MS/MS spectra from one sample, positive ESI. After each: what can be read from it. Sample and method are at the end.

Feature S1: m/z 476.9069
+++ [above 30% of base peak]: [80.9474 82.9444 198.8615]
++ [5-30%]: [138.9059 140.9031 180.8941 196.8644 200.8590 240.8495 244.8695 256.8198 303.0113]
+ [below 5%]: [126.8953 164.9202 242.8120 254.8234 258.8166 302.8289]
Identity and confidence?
Reads as inorganic or metal-containing ion. Confidence 0.80. RT 0.6 min.

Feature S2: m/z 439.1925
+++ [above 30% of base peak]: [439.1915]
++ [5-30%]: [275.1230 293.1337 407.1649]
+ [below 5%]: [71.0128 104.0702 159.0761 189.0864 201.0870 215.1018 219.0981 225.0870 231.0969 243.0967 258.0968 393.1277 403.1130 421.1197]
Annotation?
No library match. Tentative formulas, best first: C17H31N2O11+ (score 0.34, explains 75%). Mass differences fit CH4O to 407.1649, C6H10O4 to 293.1337. Small ions: 159.0761 C6H11N2O3+, 104.0702 C4H10NO2+, 71.0128 C3H3O2+. RT 1.4 min.

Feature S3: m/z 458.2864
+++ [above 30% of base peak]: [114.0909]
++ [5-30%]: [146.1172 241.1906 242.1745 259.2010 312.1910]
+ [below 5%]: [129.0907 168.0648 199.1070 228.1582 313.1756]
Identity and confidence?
Tentative composition C22H40N3O7+. Confidence 0.51. RT 5.2 min.
Fragment ions: 114.0909 C6H12NO+; 129.0907 C7H13O2+; 146.1172 C7H16NO2+; 168.0648 C8H10NO3+; 241.1906 C13H25N2O2+; 242.1745 C13H24NO3+; 259.2010 C13H27N2O3+; 312.1910 C15H26N3O4+

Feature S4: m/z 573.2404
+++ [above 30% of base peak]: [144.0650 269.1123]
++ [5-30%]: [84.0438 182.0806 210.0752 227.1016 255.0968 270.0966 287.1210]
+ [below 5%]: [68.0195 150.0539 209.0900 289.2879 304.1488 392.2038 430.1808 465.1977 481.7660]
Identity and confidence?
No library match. No confident formula. Small ions: 144.0650 C6H10NO3+, 84.0438 C4H6NO+. RT 3.8 min.

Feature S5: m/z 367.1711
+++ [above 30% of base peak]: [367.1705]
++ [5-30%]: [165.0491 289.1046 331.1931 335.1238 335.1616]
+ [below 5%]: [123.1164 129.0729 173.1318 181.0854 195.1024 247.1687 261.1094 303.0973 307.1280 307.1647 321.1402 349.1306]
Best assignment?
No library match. No confident formula. Mass differences fit HCl to 331.1931. Small ions: 173.1318 C13H17+, 123.1164 C9H15+. RT 4.7 min.

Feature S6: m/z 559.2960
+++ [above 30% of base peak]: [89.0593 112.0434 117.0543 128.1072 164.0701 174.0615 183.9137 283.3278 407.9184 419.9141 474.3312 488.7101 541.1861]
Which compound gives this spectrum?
Tentative composition C24H47O14+. A better scan would help confirm this. RT 5.2 min.

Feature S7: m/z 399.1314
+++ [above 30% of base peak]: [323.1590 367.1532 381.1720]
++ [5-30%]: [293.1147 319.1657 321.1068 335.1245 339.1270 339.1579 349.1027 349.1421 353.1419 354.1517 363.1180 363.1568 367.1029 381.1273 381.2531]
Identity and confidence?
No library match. No confident formula. Mass differences fit CH4O to 367.1029. RT 3.2 min.

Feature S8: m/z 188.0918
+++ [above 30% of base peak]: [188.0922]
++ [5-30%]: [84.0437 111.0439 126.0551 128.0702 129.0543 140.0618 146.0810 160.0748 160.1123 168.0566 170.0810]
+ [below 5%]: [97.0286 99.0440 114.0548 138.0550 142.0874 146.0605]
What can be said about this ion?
Composition C8H14NO4+; not identified further. Confidence 0.94. RT 1.6 min.
Fragment ions: 84.0437 C4H6NO+; 97.0286 C5H5O2+; 99.0440 C5H7O2+; 111.0439 C6H7O2+; 114.0548 C5H8NO2+; 126.0551 C6H8NO2+; 128.0702 C6H10NO2+; 129.0543 C6H9O3+; 138.0550 C7H8NO2+; 146.0810 C6H12NO3+; 170.0810 C8H12NO3+; 188.0922 C8H14NO4+ (precursor)

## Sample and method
Source given for the study: environmental samples
Instrument: LTQ Orbitrap Elite
Study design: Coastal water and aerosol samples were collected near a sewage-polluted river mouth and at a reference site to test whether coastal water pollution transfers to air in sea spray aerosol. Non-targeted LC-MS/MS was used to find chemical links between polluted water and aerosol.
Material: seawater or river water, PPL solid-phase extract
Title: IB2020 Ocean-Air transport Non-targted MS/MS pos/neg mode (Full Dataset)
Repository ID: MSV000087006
